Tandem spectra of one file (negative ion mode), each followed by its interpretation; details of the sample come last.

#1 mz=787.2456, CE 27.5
  (151.003 6)
  (243.030 9) <C13H7O5->
  (255.030 20)
  (271.025 47)
  (272.029 5)
  (300.028 100) <C15H8O7-•>
  (301.034 22)
  (517.099 92) <C24H21O13->
  (518.106 14) <C24H22O13-•>
-> Tentative composition C38H43O18-.

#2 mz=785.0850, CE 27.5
  (125.025 6) <C6H5O3->
  (169.014 5) <C7H5O5->
  (229.014 6)
  (257.010 5)
  (275.020 16) <C13H7O7->
  (300.999 100)
  (302.003 10)
  (463.052 4) <C20H15O13->
  (615.063 6) <C27H19O17- (loss of C7H6O5)>
  (785.084 12) <C34H25O22- (precursor)>
-> Ion C34H25O22-, likely [M-H]- of C34H26O22; structure open. Class: Tannins.
Structure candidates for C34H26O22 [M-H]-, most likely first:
- 0.09 Tellimagrandin I, O=CC(OC(=O)c1cc(O)c(O)c(O)c1)C(OC(=O)c1cc(O)c(O)c(O)c1)C1OC(=O)c2cc(O)c(O)c(O)c2-c2c(cc(O)c(O)c2O)C(=O)OCC1O
- 0.06 O=C(OCC1OC(OC(=O)c2cc(O)c(O)c(O)c2)C(O)C2OC(=O)c3cc(O)c(O)c(O)c3-c3c(cc(O)c(O)c3O)C(=O)OC12)c1cc(O)c(O)c(O)c1
- 0.85 something else

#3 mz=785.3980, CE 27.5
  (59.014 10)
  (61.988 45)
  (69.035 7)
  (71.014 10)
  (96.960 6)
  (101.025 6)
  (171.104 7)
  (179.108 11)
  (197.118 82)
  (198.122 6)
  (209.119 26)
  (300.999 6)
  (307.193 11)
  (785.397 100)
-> Fragments with one fitting formula: 101.025 C4H5O3-, 71.014 C3H3O2-, 69.035 C4H5O-, 59.014 C2H3O2-.

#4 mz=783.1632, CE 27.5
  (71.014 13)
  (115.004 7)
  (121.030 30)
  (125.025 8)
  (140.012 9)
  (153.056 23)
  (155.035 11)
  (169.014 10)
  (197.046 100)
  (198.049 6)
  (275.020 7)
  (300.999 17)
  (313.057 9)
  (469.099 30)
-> Fragments with one fitting formula: 155.035 C7H7O4-, 153.056 C8H9O3-, 125.025 C6H5O3-, 115.004 C4H3O4-, 71.014 C3H3O2-.

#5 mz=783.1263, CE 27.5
  (108.022 24) <C6H4O2-•>
  (152.012 21) <C7H4O4-•>
  (191.035 28) <C10H7O4->
  (229.014 20)
  (245.010 20)
  (247.025 66) <C12H7O6->
  (273.005 40)
  (275.020 45) <C13H7O7->
  (285.062 34) <C12H13O8->
  (291.015 20) <C13H7O8->
  (300.999 100)
  (393.046 32) <C17H13O11->
  (453.068 48) <C19H17O13->
  (479.047 38) <C20H15O14->
-> Tentative composition C32H31O23-.

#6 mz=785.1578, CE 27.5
  (145.030 6) <C9H5O2->
  (173.025 7)
  (190.027 5)
  (201.019 10)
  (217.014 5)
  (218.022 7)
  (229.014 14)
  (245.009 6)
  (261.040 11) <C13H9O6->
  (273.004 7)
  (277.036 18) <C13H9O7->
  (305.030 38) <C14H9O8->
  (337.057 100) <C15H13O9->
  (338.060 10)
-> Ion C36H33O20-, likely [M-H]- of C36H34O20; structure open.

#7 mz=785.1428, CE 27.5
  (108.022 48) <C6H4O2-•>
  (152.012 38) <C7H4O4-•>
  (153.020 22) <C7H5O4->
  (203.035 12) <C11H7O4->
  (229.014 16)
  (231.030 12) <C12H7O5->
  (249.040 15) <C12H9O6->
  (257.009 15)
  (275.020 84) <C13H7O7->
  (285.062 88) <C12H13O8->
  (300.999 100)
  (302.002 19)
  (481.063 25) <C20H17O14->
  (499.073 29) <C20H19O15->
-> Tentative composition C32H33O23-.

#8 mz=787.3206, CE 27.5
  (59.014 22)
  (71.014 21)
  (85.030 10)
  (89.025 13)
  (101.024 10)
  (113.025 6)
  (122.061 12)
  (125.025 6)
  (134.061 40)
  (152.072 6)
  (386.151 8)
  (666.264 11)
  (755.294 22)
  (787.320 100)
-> Mass differences fit CH4O to 755.294. Fragments with one fitting formula: 152.072 C8H10NO2-, 125.025 C6H5O3-, 122.061 C7H8NO-, 113.025 C5H5O3-, 101.024 C4H5O3-, 89.025 C3H5O3-, 85.030 C4H5O2-, 71.014 C3H3O2-, 59.014 C2H3O2-. Commonly read as 113.025 (hexuronic acid or hexose fragment), 89.025 (lactate), though other structures fit.

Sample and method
Species named by the depositors: Persicaria chinensis
Acquired on: Q Exactive
Data set: Reference metabolome of Persicaria chinensis, several tissues, redundant spectra removed
